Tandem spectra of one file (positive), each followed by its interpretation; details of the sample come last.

{"spectrum_id": 1, "precursor_charge": "1+", "pepmass": 436.2612, "Mz": [112.9997, 156.0056, 167.8256, 251.0466, 341.7245, 372.8371], "relInt": [169, 117, 49, 999, 50, 49], "label": ["CH6O4P+", "", "", "C12H12O4P+", "", ""]}
Best ion formula, uncertain: C24H39NO4P+. Elutes at 7.4 min.
Ranked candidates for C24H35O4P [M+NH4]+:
  dodecyl diphenyl phosphate, CCCCCCCCCCCCOP(=O)(Oc1ccccc1)Oc1ccccc1: 46%
  something else: 54%

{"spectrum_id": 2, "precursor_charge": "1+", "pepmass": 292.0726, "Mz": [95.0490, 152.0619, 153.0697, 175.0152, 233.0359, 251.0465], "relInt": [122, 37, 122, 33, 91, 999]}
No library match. Ranked ion formulas (unconfirmed): C14H15NO4P+, score 0.44; C13H11FN3O4+, score 0.29. Small ions: 95.0490 C6H7O+. Elutes at 7.4 min.

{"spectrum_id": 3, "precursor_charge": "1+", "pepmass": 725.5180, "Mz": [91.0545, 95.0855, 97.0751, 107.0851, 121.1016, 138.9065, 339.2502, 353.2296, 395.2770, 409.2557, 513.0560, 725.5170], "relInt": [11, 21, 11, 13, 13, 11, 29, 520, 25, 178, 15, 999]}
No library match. Ranked ion formulas (unconfirmed): C39H74NaO10+, score 0.35. Elutes at 7.1 min.

{"spectrum_id": 4, "precursor_charge": "1+", "pepmass": 477.2247, "Mz": [83.0856, 91.0542, 100.0653, 111.1168, 126.9991, 131.0464, 171.0048, 246.8314, 248.2941, 279.0626, 279.0938, 308.9632, 389.1715, 477.2244], "relInt": [8, 23, 6, 118, 8, 8, 20, 7, 6, 286, 14, 6, 90, 999], "label": ["", "C7H7+", "", "C8H15+", "", "", "", "", "", "C15H12NaO4+", "", "", "C23H26NaO4+ (loss of C4H8O2)", "precursor"]}
[M+Na]+ of C27H34O6; a weak lead is CC(C)C(=O)OCC(C)(C)C(OC(=O)c1ccccc1C(=O)OCc1ccccc1)C(C)C or something close to it. Likely class: Benzene and substituted derivatives. Elutes at 7.2 min.
Ranked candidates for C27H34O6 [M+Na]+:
  CC(C)C(=O)OCC(C)(C)C(OC(=O)c1ccccc1C(=O)OCc1ccccc1)C(C)C: 54%
  CCCC(=O)OCC(C)(C)C(OC(=O)c1ccccc1C(=O)OCc1ccccc1)C(C)C: 8%
  CC(C)C(=O)OC(C(C)C)C(C)(C)COC(=O)c1ccccc1C(=O)OCc1ccccc1 (in silico): 3%
  something else: 35%

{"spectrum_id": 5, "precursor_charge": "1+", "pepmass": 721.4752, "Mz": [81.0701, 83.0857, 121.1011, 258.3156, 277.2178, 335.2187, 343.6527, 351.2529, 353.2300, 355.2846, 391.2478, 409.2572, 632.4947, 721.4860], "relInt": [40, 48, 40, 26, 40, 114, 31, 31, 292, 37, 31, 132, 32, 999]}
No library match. No formula scored well. Small ions: 121.1011 C9H13+, 83.0857 C6H11+, 81.0701 C6H9+. Elutes at 6.8 min.

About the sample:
Organism listed for the study: Homo sapiens
Instrument: Q Exactive
Study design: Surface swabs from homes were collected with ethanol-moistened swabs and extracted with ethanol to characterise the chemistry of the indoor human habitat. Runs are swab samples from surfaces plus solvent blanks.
Extract: ethanol
Material: surface swab
Setting: house
Study: Homechem LCMS data
Keywords: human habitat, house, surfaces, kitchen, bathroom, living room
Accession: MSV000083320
